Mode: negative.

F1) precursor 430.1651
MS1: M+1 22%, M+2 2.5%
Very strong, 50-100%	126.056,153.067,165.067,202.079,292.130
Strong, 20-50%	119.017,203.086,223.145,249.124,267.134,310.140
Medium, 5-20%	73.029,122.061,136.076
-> Tentative formulas, best first: C18H28N3O7S- (score 0.73, explains 100%). The first would be C18H29N3O7S as [M-H]-. If C18H28N3O7S-: fragment formulas: 310.140 C14H20N3O5-, 292.130 C14H18N3O4-, 267.134 C13H19N2O4-, 249.124 C13H17N2O3-, 223.145 C12H19N2O2-, 165.067 C8H9N2O2-, 153.067 C7H9N2O2-, 136.076 C8H10NO-, 126.056 C6H8NO2-, 122.061 C7H8NO-, 119.017 C4H7O2S-, 73.029 C3H5O2-. Observed at 270 s. CE 30.

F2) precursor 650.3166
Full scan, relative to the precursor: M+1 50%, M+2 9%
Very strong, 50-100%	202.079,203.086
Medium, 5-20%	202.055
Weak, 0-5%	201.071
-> Tentative formulas, best first: C26H53NO15P- (score 0.28, explains 93%). Observed at 265 s. CE 30.

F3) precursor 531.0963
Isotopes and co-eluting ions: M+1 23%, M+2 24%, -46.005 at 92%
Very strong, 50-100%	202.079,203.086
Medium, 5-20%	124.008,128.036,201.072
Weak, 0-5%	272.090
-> Tentative formulas, best first: C17H27N2O13S2- (score 0.09, explains 94%). Observed at 271 s. CE 30.

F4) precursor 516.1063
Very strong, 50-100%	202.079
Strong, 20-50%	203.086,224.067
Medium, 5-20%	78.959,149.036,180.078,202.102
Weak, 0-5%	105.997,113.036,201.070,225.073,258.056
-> Likely formula C18H24N6O8S2 ([M-H]-, ion C18H23N6O8S2-). What was isolated is the M+1 isotope of that ion. Observed at 268 s. CE 30.

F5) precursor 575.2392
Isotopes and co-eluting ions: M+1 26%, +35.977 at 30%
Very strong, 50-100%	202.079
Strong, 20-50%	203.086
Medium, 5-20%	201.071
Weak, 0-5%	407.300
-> Tentative formulas, best first: C32H35N2O8- (score 0.36, explains 80%). Observed at 271 s. CE 30.

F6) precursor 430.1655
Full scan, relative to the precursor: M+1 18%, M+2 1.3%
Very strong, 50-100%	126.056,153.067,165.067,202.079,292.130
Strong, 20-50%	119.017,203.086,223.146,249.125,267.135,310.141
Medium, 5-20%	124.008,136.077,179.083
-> Tentative formulas, best first: C18H28N3O7S- (score 0.40, explains 100%). Observed at 264 s. CE 30.

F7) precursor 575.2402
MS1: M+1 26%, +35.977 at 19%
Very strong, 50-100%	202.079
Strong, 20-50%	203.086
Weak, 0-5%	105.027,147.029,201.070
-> Not annotated. Observed at 265 s. CE 30.

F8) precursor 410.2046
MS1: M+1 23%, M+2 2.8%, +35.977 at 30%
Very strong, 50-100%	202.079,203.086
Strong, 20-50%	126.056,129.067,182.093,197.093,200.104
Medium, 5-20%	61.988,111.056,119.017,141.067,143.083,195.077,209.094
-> Not annotated. Observed at 265 s. CE 30.

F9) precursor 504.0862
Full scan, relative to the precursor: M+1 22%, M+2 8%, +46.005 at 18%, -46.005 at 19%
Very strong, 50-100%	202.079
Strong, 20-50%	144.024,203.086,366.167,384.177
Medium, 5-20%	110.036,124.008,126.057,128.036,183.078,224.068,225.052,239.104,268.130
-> No annotation. Observed at 263 s. CE 30.

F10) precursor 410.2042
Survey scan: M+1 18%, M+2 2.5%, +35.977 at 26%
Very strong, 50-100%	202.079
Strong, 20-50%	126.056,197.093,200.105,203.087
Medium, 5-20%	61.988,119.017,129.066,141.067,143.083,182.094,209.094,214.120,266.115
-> No annotation. Observed at 270 s. CE 30.

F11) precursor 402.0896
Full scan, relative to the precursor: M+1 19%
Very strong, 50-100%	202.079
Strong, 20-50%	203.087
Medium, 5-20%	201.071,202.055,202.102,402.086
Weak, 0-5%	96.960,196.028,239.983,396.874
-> Tentative formulas, best first: C16H21ClN3O5S- (score 0.19, explains 90%). Observed at 266 s. CE 30.

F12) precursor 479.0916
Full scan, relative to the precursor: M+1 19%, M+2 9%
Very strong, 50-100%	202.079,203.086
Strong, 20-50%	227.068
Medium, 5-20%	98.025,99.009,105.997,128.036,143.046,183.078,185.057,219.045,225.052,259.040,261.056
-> Tentative formulas, best first: C24H19N2O7S- (score 0.59, explains 96%). The first would be C24H20N2O7S as [M-H]-. If C24H19N2O7S-: peaks explained: 227.068 C9H11N2O5-, 225.052 C9H9N2O5-, 185.057 C7H9N2O4-, 183.078 C8H11N2O3-, 143.046 C5H7N2O3-, 128.036 C5H6NO3-, 105.997 C2H4NO2S-, 99.009 C4H3O3-, 98.025 C4H4NO2-. Observed at 264 s. CE 30.

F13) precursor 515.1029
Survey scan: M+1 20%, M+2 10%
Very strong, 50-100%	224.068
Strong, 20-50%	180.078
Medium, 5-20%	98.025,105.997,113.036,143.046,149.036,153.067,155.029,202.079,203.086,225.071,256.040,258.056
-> Likely formula C18H24N6O8S2 ([M-H]-, ion C18H23N6O8S2-). Observed at 271 s. CE 30.
Peak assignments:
- 98.025 = C4H4NO2-
- 105.997 = C2H4NO2S-
- 113.036 = C4H5N2O2-
- 143.046 = C5H7N2O3-
- 149.036 = C7H5N2O2-
- 153.067 = C7H9N2O2-
- 155.029 = C6H7N2OS-
- 180.078 = C8H10N3O2-
- 224.068 = C9H10N3O4-
Possible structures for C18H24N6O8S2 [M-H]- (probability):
- N#CCCC(=O)NC(CSSCC(NC(=O)CCC#N)C(=O)NCC(=O)O)C(=O)NCC(=O)O (in silico), p=0.13
- not listed, p=0.87

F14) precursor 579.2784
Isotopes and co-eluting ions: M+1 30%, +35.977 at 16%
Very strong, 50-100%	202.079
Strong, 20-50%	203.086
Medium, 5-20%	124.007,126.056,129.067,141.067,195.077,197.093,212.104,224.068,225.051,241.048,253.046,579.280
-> No annotation. Observed at 267 s. CE 30.

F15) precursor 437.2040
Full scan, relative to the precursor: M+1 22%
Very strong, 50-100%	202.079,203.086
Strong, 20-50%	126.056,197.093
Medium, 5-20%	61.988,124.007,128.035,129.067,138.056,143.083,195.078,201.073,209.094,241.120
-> No annotation. Observed at 271 s. CE 30.

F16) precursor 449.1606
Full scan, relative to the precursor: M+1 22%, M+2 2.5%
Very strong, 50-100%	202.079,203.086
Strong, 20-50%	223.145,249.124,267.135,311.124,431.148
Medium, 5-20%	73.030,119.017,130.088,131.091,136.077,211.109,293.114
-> Unknown. Observed at 265 s. CE 30.

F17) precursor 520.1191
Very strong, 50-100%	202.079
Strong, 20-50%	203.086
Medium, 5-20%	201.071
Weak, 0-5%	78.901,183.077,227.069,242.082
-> Unassigned. Observed at 268 s. CE 30.

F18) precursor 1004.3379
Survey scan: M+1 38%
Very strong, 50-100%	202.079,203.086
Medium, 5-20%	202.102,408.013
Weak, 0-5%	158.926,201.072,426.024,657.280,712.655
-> Likely Palmityl-CoA, CCCCCCCCCCCCCCCC(=O)SCCNC(=O)CCNC(=O)C(O)C(C)(C)COP(=O)(O)OP(=O)(O)OCC1OC(n2cnc3c(N)ncnc32)C(O)C1OP(=O)(O)O or a close isomer (C37H66N7O17P3S, [M-H]-). This scan alone may not settle the call. Observed at 267 s. CE 30.
Possible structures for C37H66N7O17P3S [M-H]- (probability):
- Palmityl-CoA, CCCCCCCCCCCCCCCC(=O)SCCNC(=O)CCNC(=O)C(O)C(C)(C)COP(=O)(O)OP(=O)(O)OCC1OC(n2cnc3c(N)ncnc32)C(O)C1OP(=O)(O)O, p=0.09
- methylpentadecanoyl-CoA, CCCCCCCCCCCCCC(C)C(=O)SCCNC(=O)CCNC(=O)C(O)C(C)(C)COP(=O)(O)OP(=O)(O)OCC1OC(n2cnc3c(N)ncnc32)C(O)C1OP(=O)(O)O, p=0.04
- not listed, p=0.87

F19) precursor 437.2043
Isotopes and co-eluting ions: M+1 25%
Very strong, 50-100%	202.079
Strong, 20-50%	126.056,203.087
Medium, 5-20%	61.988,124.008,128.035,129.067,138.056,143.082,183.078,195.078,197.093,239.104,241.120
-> No confident match or formula. Observed at 266 s. CE 30.

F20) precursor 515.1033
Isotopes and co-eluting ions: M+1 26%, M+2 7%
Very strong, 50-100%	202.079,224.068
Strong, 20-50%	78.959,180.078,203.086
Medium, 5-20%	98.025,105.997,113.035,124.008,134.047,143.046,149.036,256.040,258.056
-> Likely formula C18H24N6O8S2 ([M-H]-, ion C18H23N6O8S2-). Observed at 265 s. CE 30.
Peak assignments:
- 98.025 = C4H4NO2-
- 105.997 = C2H4NO2S-
- 113.035 = C4H5N2O2-
- 124.008 = C2H6NO3S-
- 134.047 = C5H4N5-
- 143.046 = C5H7N2O3-
- 149.036 = C7H5N2O2-
- 180.078 = C8H10N3O2-
- 224.068 = C9H10N3O4-
Possible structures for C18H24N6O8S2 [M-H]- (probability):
- N#CCCC(=O)NC(CSSCC(NC(=O)CCC#N)C(=O)NCC(=O)O)C(=O)NCC(=O)O (in silico), p=0.13
- not listed, p=0.87

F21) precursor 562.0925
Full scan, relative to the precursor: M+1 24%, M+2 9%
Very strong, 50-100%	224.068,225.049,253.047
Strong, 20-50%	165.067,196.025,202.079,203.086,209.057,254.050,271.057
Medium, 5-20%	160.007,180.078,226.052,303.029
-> Unassigned. Observed at 266 s. CE 30.

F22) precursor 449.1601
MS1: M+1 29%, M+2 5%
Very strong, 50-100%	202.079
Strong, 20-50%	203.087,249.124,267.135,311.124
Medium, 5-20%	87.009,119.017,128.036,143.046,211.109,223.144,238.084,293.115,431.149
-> Precursor loses H2O to 431.149. Tentative formulas, best first: C18H29N2O9S- (score 0.82, explains 97%). The first would be C18H30N2O9S as [M-H]-. If C18H29N2O9S-: assigned ions: 431.149 C18H27N2O8S-, 311.124 C14H19N2O6-, 293.115 C14H17N2O5-, 267.135 C13H19N2O4-, 249.124 C13H17N2O3-, 223.144 C12H19N2O2-, 211.109 C10H15N2O3-, 143.046 C5H7N2O3-, 128.036 C5H6NO3-, 119.017 C4H7O2S-, 87.009 C3H3O3-. Observed at 270 s. CE 30.

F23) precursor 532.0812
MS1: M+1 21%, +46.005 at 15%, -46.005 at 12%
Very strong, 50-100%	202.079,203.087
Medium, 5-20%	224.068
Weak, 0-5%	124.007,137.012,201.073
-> Tentative formulas, best first: C15H23N3O16P- (score 0.08, explains 100%). Observed at 263 s. CE 30.

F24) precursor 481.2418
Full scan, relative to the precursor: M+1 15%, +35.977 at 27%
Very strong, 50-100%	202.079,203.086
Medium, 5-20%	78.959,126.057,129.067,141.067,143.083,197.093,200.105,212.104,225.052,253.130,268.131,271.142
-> Unassigned. Observed at 268 s. CE 30.

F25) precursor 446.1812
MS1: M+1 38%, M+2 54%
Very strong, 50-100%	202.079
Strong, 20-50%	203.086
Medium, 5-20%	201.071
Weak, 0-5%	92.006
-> Tentative formulas, best first: C23H28NO8- (score 0.79, explains 72%). The first would be C23H29NO8 as [M-H]-. Observed at 268 s. CE 30.

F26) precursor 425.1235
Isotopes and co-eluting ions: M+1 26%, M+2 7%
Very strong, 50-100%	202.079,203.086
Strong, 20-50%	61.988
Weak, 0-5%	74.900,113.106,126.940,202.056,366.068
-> Tentative formulas, best first: C15H25N2O10S- (score 0.15, explains 78%). Observed at 265 s. CE 30.

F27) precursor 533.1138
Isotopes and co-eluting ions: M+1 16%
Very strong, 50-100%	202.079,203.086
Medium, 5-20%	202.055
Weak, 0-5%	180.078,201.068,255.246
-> Ion formula probably C18H25N6O9S2-. This ion alone may not settle the call. Observed at 266 s. CE 30.
Peak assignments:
- 202.055 = C8H12NO3S-

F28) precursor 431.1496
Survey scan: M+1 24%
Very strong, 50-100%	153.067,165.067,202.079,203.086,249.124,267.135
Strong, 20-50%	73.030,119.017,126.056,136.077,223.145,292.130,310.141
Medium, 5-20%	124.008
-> Tentative formulas, best first: C18H27N2O8S- (score 0.26, explains 97%). Observed at 267 s. CE 30.

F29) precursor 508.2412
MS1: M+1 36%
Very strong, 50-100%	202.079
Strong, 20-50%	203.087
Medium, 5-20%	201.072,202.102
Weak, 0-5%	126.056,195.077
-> Unknown. Observed at 271 s. CE 30.

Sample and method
Instrument: Thermo Orbitrap Exploris 120
Study design: Untargeted metabolomics of wild-type and CRISPR TIGAR-knockout HT-29 Cl.16E goblet-like colon cells grown in bicarbonate-free DMEM with dialyzed serum. The design compares knockout with wild type, three biological replicates each, to see effects on the pentose phosphate pathway.
Run details: run type: pooled QC; chromatography: HILIC; ACQUITY UPLC BEH Amide (150 x 2.1 mm, 1.7 μm); material: Tumor cells
Title: Comparative Untargeted Metabolomics of TIGAR-Knockout and Control HT29 CL.16E Cells
